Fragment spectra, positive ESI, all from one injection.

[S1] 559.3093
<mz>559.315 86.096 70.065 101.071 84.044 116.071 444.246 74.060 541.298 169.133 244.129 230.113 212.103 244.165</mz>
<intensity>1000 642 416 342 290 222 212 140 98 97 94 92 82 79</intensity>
Mass differences fit H2O to 541.298. Candidate ion formulas, none certain: C24H43N6O9+ (score 0.87, explains 100%). If right, neutral C24H42N6O9, [M+H]+. Assuming C24H43N6O9+: peaks explained: 541.298 C24H41N6O8+, 444.246 C19H34N5O7+, 244.165 C11H22N3O3+, 244.129 C10H18N3O4+, 230.113 C9H16N3O4+, 212.103 C9H14N3O3+, 169.133 C9H17N2O+, 116.071 C5H10NO2+, 101.071 C4H9N2O+, 86.096 C5H12N+, 84.044 C4H6NO+, 74.060 C3H8NO+, 70.065 C4H8N+. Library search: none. RT 3.2 min.

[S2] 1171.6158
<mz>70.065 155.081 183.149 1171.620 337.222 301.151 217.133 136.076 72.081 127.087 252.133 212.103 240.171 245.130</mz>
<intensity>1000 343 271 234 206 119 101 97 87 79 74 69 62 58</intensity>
By mass alone: 155.081 C7H11N2O2+, 136.076 C8H10NO+, 127.087 C6H11N2O+, 72.081 C4H10N+, 70.065 C4H8N+. Often a marker: 70.065 (proline immonium); isomers are possible. No confident formula. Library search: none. RT 4.7 min.

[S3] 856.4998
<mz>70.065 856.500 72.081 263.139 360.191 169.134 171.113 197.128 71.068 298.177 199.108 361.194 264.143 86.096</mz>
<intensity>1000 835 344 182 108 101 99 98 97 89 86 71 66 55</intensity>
Tentative composition C43H67N8O10+. The selected precursor is its M+1 isotope peak. RT 4.8 min.

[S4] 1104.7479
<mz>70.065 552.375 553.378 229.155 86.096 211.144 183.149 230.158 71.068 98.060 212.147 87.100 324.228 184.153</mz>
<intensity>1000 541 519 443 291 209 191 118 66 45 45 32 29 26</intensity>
Ion formula C56H99N10O12+; adduct and structure open. The selected precursor is its M+1 isotope peak. RT 4.9 min.

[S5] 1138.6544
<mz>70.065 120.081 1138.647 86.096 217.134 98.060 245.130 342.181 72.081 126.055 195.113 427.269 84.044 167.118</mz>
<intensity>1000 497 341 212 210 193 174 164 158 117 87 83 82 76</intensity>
By mass alone: 167.118 C9H15N2O+, 126.055 C6H8NO2+, 120.081 C8H10N+, 98.060 C5H8NO+, 86.096 C5H12N+, 84.044 C4H6NO+, 72.081 C4H10N+, 70.065 C4H8N+. Often a marker: 120.081 (phenylalanine immonium), 86.096 (leucine or isoleucine immonium), 70.065 (proline immonium); isomers are possible. No confident formula. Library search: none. RT 5.0 min.

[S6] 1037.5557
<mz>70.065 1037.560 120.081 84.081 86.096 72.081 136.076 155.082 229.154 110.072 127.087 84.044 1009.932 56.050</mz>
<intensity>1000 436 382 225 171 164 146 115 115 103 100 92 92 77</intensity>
By mass alone: 155.082 C7H11N2O2+, 136.076 C8H10NO+, 127.087 C6H11N2O+, 120.081 C8H10N+, 110.072 C5H8N3+, 86.096 C5H12N+, 84.081 C5H10N+, 84.044 C4H6NO+, 72.081 C4H10N+, 70.065 C4H8N+, 56.050 C3H6N+. Often a marker: 120.081 (phenylalanine immonium), 86.096 (leucine or isoleucine immonium), 84.081 (lysine or pipecolate immonium); isomers are possible. No confident formula. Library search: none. RT 5.1 min.

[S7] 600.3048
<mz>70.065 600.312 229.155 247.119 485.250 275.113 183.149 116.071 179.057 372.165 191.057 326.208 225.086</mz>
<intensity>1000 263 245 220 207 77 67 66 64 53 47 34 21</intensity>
By mass alone: 116.071 C5H10NO2+, 70.065 C4H8N+. Often a marker: 70.065 (proline immonium); isomers are possible. No confident formula. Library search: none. RT 5.3 min.

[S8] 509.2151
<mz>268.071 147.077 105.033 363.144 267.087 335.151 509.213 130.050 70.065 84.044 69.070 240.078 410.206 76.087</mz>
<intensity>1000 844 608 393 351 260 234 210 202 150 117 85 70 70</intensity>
<ion>"C14H10N3O3+" "C5H11N2O3+" "C7H5O+" "C17H21N3O6+•" "C13H15O6+" "C19H19N4O2+" "precursor" "C5H8NO3+" "C4H8N+" "C4H6NO+" "C5H9+" "" "" ""</ion>
Tentative composition C25H29N6O6+. RT 5.3 min.
Structure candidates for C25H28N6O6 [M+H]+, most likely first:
  CCC(C)C(NC(=O)c1cccc2nc3c(C(N)=O)cccc3nc12)C(=O)NC(CCC(N)=O)C(=O)O (in silico) 0.20
  other 0.80

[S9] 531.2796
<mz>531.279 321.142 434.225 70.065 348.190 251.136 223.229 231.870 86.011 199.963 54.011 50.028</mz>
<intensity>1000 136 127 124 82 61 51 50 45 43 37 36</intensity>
<ion>"precursor" "C14H22N2NaO5+" "" "C4H8N+" "C16H27N3NaO4+" "C11H20N2NaO3+" "" "" "" "" "" ""</ion>
C25H40N4NaO7+; most likely C25H40N4O7 as [M+Na]+. No structure assigned. This scan alone may not settle the call. RT 5.7 min.

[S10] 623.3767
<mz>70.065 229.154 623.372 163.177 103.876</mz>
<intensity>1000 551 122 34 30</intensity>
<ion>"C4H8N+" "C11H21N2O3+" "precursor" "" ""</ion>
Tentative composition C30H51N6O8+. RT 5.7 min.

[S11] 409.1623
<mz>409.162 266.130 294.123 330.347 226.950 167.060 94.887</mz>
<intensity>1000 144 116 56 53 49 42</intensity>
<ion>"precursor" "C18H18O2+•" "C17H19NaO3+•" "" "" "" ""</ion>
Tentative composition C22H26NaO6+. RT 6.3 min.
Structure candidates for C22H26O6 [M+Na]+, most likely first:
  Tofogliflozin, CCc1ccc(Cc2ccc3c(c2)C2(OC3)OC(CO)C(O)C(O)C2O)cc1 0.18
  other 0.82

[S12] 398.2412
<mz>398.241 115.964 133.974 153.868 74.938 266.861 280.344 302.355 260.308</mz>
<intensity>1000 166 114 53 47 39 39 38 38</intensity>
Ion formula C21H33N3NaO3+; adduct and structure open. Another ion of the same compound would help confirm this. RT 6.5 min.

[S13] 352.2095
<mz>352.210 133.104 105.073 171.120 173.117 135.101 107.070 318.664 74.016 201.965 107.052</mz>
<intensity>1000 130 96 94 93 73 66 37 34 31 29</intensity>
Ion formula C17H31NNaO5+; adduct and structure open. Another ion of the same compound would help confirm this. RT 6.7 min.

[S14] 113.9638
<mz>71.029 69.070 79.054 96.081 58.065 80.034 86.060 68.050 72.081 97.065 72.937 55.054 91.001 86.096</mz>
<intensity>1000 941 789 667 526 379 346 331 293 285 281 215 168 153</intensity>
No confident formula. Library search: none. RT 7.3 min.

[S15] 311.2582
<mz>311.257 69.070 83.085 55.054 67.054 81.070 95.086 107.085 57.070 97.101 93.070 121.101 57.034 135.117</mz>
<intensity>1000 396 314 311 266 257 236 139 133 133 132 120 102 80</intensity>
<ion>"precursor" "C5H9+" "C6H11+" "C4H7+" "C5H7+" "C6H9+" "C7H11+" "C8H11+" "C4H9+" "C7H13+" "C7H9+" "C9H13+" "C3H5O+" "C10H15+"</ion>
C19H35O3+; most likely C19H36O4 as [M+H-H2O]+. No structure assigned. Class: Glycerolipids. RT 8.3 min.

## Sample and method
Species: Pseudomonas aeruginosa
Acquired on: Q Exactive
Health: cystic fibrosis clinical isolate
Extract: methanol
Medium: Lysogeny Broth (LB)
Strain: isolate VVP39
Material: culture
Data set: P aeruginosa specialized metabolome
Keywords: cystic fibrosis, pseudomonas
